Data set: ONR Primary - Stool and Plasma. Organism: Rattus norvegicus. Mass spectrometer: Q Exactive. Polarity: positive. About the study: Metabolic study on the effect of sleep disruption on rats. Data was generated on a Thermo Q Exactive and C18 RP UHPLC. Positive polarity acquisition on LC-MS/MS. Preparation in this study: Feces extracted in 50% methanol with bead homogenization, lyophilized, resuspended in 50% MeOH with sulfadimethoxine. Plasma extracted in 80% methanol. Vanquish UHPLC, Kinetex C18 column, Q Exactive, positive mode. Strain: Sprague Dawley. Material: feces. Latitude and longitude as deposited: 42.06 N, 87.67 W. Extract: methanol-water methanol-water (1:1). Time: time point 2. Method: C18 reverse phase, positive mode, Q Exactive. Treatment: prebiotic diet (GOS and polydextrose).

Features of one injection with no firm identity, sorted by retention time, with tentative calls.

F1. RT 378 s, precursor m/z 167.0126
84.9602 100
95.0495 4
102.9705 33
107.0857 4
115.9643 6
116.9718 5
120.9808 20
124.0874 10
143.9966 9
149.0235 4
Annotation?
Reads as inorganic or metal-containing ion.

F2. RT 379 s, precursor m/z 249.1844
57.0705 21 C4H9+
58.9150 5
94.9505 4
95.0862 6 C7H11+
137.0595 11 C8H9O2+
193.1221 73 C12H17O2+ (C4H8 lost)
231.2108 6
249.1846 100 precursor
Best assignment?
[M+H]+ of C16H24O2, probably 3',5'-Bis(tert-butyl)-4'-hydroxyacetophenone, CC(=O)c1cc(C(C)(C)C)c(O)c(C(C)(C)C)c1.
Candidates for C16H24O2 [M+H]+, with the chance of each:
  3',5'-Bis(tert-butyl)-4'-hydroxyacetophenone, CC(=O)c1cc(C(C)(C)C)c(O)c(C(C)(C)C)c1, p=0.75
  1-(3,5-ditert-butyl-2-hydroxyphenyl)ethanone, CC(=O)c1cc(C(C)(C)C)cc(C(C)(C)C)c1O, p=0.03
  7-tert-butyl-2,2,8-trimethyl-3,4-dihydrochromen-6-ol, Cc1c2c(cc(O)c1C(C)(C)C)CCC(C)(C)O2, p=0.03
  something else, p=0.19

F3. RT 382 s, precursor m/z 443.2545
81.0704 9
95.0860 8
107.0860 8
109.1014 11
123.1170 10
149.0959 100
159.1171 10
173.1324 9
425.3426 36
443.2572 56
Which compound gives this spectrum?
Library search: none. No formula scored well. Small ions: 173.1324 C13H17+, 159.1171 C12H15+, 149.0959 C10H13O+, 123.1170 C9H15+, 109.1014 C8H13+, 107.0860 C8H11+, 95.0860 C7H11+, 81.0704 C6H9+.

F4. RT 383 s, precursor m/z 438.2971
81.0702 9 C6H9+
84.0810 9 C5H10N+
95.0859 8 C7H11+
107.0861 8 C8H11+
121.1017 8 C9H13+
266.2838 100 C18H36N+
267.2849 11
284.2939 44
420.2868 23 C21H43NO5P+ (H2O lost)
438.2971 19 precursor
Annotation?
Probably LPE O-16:1, C21H44NO6P, as [M+H]+.

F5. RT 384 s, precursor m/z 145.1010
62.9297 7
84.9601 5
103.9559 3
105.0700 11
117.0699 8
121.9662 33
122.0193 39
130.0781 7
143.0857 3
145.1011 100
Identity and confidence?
Composition C11H13+; not identified further. May be an in-source fragment.

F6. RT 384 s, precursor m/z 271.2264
95.0857 77 C7H11+
107.0855 73 C8H11+
109.1011 79 C8H13+
135.1167 93 C10H15+
147.1162 93 C11H15+
159.1167 74
161.1324 100
187.1477 76 C14H19+ (C2H12O3 lost)
201.1632 82 C15H21+ (CH10O3 lost)
215.1784 86
What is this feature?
Ion formula probably C16H31O3+.
Candidates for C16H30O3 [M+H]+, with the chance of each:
  CC1(O)CCC2C(C)(C)C(O)CCC2(C)C1CCO, p=0.29
  2-(6,6-dimethoxyhexylidene)-4,4-dimethylcyclohexan-1-ol, COC(CCCCC=C1CC(C)(C)CCC1O)OC, p=0.07
  CC(CC(CO)CO)C1CCC2C(O)CCCC12C, p=0.04
  something else, p=0.60

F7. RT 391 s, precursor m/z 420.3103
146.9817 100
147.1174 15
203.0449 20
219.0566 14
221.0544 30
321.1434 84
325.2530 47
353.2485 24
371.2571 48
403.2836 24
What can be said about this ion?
Ion C25H42NO4+, likely [M+NH4]+ of C25H38O4; structure open. Some main peaks are unassigned, so the spectrum may be mixed.

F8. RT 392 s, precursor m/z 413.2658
81.0705 8 C6H9+
93.0703 6 C7H9+
95.0859 13 C7H11+
109.1015 7 C8H13+
135.0803 5 C9H11O+
135.1168 6 C10H15+
161.1321 5 C12H17+
175.1481 4 C13H19+
227.1408 4 C14H20NaO+
413.2653 100 precursor
Annotation?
Ion formula probably C24H38NaO4+.

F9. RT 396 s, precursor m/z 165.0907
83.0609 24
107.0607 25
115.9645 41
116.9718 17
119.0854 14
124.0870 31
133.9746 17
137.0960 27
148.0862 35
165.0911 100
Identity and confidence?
Ion C10H13O2+, likely [M+H]+ of C10H12O2; structure open.

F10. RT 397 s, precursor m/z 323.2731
81.0705 13 C6H9+
93.0701 10 C7H9+
95.0861 10 C7H11+
109.1015 12 C8H13+
159.1164 11 C12H15+
187.1474 9 C14H19+
213.1635 19 C16H21+
215.1788 11 C16H23+
227.1795 11 C17H23+ (C7H12 lost)
323.2727 100 precursor
Annotation?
Ion formula probably C24H35+.

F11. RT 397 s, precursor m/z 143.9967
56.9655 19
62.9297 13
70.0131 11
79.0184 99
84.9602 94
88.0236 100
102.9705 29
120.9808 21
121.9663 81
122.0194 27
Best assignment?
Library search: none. No formula scored well. Small ions: 79.0184 C5H3O+.

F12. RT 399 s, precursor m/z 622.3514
76.0221 91 C2H6NS+
81.0705 28 C6H9+
95.0858 17 C7H11+
109.1016 18 C8H13+
130.0497 100 C5H8NO3+
162.0218 19 C5H8NO3S+
172.0599 46 C7H10NO4+
179.0486 27
247.0738 31
275.0691 72
Annotation?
Ion C32H52N3O7S+, likely [M+H]+ of C32H51N3O7S; structure open.
Candidates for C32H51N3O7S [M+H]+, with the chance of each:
  CC(=O)NC(CCC(=O)NC(CS)C(=O)NCC(=O)OCC=C(C)CCC=C(C)CCC=C(C)CCC=C(C)C)C(=O)O (in silico), p=0.08
  CC(=O)NC(CCC(=O)NC(CSCC=C(C)CCC=C(C)CCC=C(C)CCC=C(C)C)C(=O)NCC(=O)O)C(=O)O (in silico), p=0.03
  something else, p=0.89

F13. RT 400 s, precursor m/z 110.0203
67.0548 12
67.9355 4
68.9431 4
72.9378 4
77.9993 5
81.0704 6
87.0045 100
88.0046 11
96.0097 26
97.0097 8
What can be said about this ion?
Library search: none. No formula scored well.

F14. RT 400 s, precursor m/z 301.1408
67.0004 7
109.1012 11 C8H13+
133.1008 15 C10H13+
145.1014 8 C11H13+
151.1485 8 C11H19+
185.1319 11 C14H17+
193.0607 8
241.0799 8
255.2103 19
301.1409 100 precursor
Identity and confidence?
Composition C16H22NaO4+; not identified further. This scan alone may not settle the call.
Candidates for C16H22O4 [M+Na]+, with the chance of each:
  Dibutyl phthalate, CCCCOC(=O)c1ccccc1C(=O)OCCCC, p=0.38
  something else, p=0.62

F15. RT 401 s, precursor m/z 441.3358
69.0705 16 C5H9+
81.0704 14 C6H9+
95.0859 13 C7H11+
107.0860 11 C8H11+
109.1014 24 C8H13+
135.1167 11 C10H15+
149.0959 23 C10H13O+
165.0909 100 C10H13O2+
203.1061 13 C13H15O2+
205.1226 20 C13H17O2+
What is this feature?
[M+H]+ of C29H44O3; a weak lead is 13'-hydroxy-alpha-tocotrienol, CC(=CCCC(C)=CCCC(C)=CCCC1(C)CCc2c(C)c(O)c(C)c(C)c2O1)CO or something close to it.
Candidates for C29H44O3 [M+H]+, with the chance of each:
  13'-hydroxy-alpha-tocotrienol, CC(=CCCC(C)=CCCC(C)=CCCC1(C)CCc2c(C)c(O)c(C)c(C)c2O1)CO, p=0.34
  Vatiquinone, CC(C)=CCCC(C)=CCCC(C)=CCCC(C)(O)CCC1=C(C)C(=O)C(C)=C(C)C1=O, p=0.06
  something else, p=0.60

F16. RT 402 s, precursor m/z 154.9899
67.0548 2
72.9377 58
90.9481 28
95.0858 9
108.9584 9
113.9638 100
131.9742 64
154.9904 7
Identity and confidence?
Reads as inorganic or metal-containing ion.

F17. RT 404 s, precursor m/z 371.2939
81.0704 21 C6H9+
95.0859 24 C7H11+
107.0858 18 C8H11+
109.1014 22 C8H13+
121.1013 18 C9H13+
135.1168 29 C10H15+
149.1323 20 C11H17+
161.1323 20 C12H17+
215.1794 19 C16H23+
371.2940 100 precursor
Annotation?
Likely Methyl Deoxycholate, COC(=O)CCC(C)C1CCC2C3CCC4CC(O)CCC4(C)C3CC(O)C12C or a close isomer (C25H42O4, [M+H-2H2O]+).
Candidates, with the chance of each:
  Methyl Deoxycholate, COC(=O)CCC(C)C1CCC2C3CCC4CC(O)CCC4(C)C3CC(O)C12C as [M+H-2H2O]+, p=0.24
  COC(=O)CCC(C)C1CCC2C3C(O)CC4CC(O)CCC4(C)C3CCC12C as [M+H-2H2O]+, p=0.06
  COC(=O)CCC(C)C1CCC2C3CCC4C=CCCC4(C)C3CC(O)C12C as [M+H-H2O]+, p=0.05
  COC(=O)CCC(C)C1CCC2C3CCC4CC(O)CCC4(C)C3C(O)CC12C as [M+H-2H2O]+, p=0.05
  CC(CCC(=O)O)C1(C)CCC2C3C(O)CC4CC(O)CCC4(C)C3CCC21C as [M+H-2H2O]+, p=0.03
  something else, p=0.57

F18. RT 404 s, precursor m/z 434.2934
89.0060 15 C3H5OS+
120.0115 49 C3H6NO2S+
122.0272 39 C3H8NO2S+
132.0476 13 C5H10NOS+
160.0421 18 C6H10NO2S+
178.0539 13 C6H12NO3S+
179.0371 100 C6H11O4S+
196.0638 61 C6H14NO4S+
326.2680 26 C19H36NO3+
358.2399 35 C19H36NO3S+ (C3H8O2 lost)
What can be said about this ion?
[M+H]+ of C22H43NO5S; a weak lead is CCCCCCCCCCCCCCCC(=O)NC(CSCC(O)CO)C(=O)O or something close to it.
Candidates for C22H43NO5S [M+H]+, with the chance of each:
  CCCCCCCCCCCCCCCC(=O)NC(CSCC(O)CO)C(=O)O, p=0.51
  CCCCCCCCCCCCCCCC(=O)NC(CSC(CO)CO)C(=O)O, p=0.09
  something else, p=0.40

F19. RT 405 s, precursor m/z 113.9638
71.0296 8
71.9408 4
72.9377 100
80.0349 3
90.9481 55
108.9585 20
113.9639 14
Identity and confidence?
Likely iron adduct ion: FeC2H4NO+.

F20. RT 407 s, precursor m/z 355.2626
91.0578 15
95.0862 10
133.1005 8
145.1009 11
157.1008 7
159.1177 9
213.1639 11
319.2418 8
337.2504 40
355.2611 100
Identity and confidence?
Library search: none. No formula scored well. Precursor loses 2 H2O to 319.2418. Small ions: 157.1008 C12H13+, 145.1009 C11H13+.

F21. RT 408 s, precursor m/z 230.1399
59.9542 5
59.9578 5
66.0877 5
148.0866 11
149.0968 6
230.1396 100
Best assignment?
Ion formula probably C12H16N5+. This scan alone may not settle the call.

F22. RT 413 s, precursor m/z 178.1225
58.0658 26 C3H8N+
81.0703 9 C6H9+ (C5H7NO lost)
91.0546 18 C7H7+ (C4H9NO lost)
95.0859 9 C7H11+ (C4H5NO lost)
109.1019 7 C8H13+ (C3H3NO lost)
119.0493 52 C8H7O+ (C3H9N lost)
121.1012 16 C9H13+ (C2H3NO lost)
128.9503 8
155.9743 8
178.1223 100 precursor
Best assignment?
Ion C11H16NO+, likely [M]+ of C11H16NO; structure open.
Candidates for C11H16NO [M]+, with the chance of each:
  (2-formylphenyl)methyl-trimethylazanium, C[N+](C)(C)Cc1ccccc1C=O, p=0.35
  trimethyl(phenacyl)azanium, C[N+](C)(C)CC(=O)c1ccccc1, p=0.14
  (3-formylphenyl)methyl-trimethylazanium, C[N+](C)(C)Cc1cccc(C=O)c1, p=0.12
  (4-formylphenyl)methyl-trimethylazanium, C[N+](C)(C)Cc1ccc(C=O)cc1, p=0.10
  something else, p=0.29

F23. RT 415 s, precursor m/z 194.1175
58.0659 16 C3H8N+
69.0705 3 C5H9+
81.0703 3 C6H9+
97.1013 4 C7H13+ (C4H3NO2 lost)
107.0493 5 C7H7O+ (C4H9NO lost)
129.0242 2
135.0440 57 C8H7O2+ (C3H9N lost)
136.0480 3
177.1632 2
194.1173 100 precursor
Annotation?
Tentatively (4-carboxyphenyl)methyl-trimethylazanium, C[N+](C)(C)Cc1ccc(C(=O)O)cc1 (C11H16NO2, [M]+).
Candidates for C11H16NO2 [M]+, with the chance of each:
  (4-carboxyphenyl)methyl-trimethylazanium, C[N+](C)(C)Cc1ccc(C(=O)O)cc1, p=0.55
  (3-carboxyphenyl)methyl-trimethylazanium, C[N+](C)(C)Cc1cccc(C(=O)O)c1, p=0.06
  something else, p=0.39

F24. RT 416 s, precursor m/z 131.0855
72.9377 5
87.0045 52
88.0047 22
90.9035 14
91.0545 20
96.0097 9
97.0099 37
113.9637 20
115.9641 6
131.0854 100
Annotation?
Ion formula probably C10H11+. Some main peaks are unassigned, so the spectrum may be mixed.

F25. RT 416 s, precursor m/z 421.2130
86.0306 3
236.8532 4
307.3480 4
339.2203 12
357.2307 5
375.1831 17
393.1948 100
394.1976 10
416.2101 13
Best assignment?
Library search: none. Tentative formulas, best first: C22H30FN2O5+ (score 0.83, explains 54%).

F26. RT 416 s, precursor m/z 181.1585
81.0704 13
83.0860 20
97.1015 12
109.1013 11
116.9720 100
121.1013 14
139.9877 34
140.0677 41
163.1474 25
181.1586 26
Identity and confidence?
Composition C12H21O+; not identified further. Some main peaks are unassigned, so the spectrum may be mixed.

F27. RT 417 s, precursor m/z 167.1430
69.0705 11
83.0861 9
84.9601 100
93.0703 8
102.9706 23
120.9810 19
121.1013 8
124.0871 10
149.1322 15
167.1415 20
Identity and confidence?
Composition C11H19O+; not identified further. Some main peaks are unassigned, so the spectrum may be mixed.

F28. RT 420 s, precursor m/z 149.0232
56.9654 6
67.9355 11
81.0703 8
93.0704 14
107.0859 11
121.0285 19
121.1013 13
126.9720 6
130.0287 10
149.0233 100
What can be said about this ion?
Ion formula probably C8H5O3+.

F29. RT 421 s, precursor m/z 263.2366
67.0548 35 C5H7+
81.0704 61 C6H9+
93.0700 18 C7H9+
95.0859 83 C7H11+
107.0856 19 C8H11+
109.1014 45 C8H13+
121.1012 24 C9H13+
123.1169 26 C9H15+
245.2255 41 C18H29+ (H2O lost)
263.2365 100 precursor
Annotation?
Composition C18H31O+; not identified further.

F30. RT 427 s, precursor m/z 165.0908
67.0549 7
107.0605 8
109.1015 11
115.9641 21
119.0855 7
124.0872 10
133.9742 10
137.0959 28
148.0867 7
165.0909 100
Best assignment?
Ion C10H13O2+, likely [M+H]+ of C10H12O2; structure open.
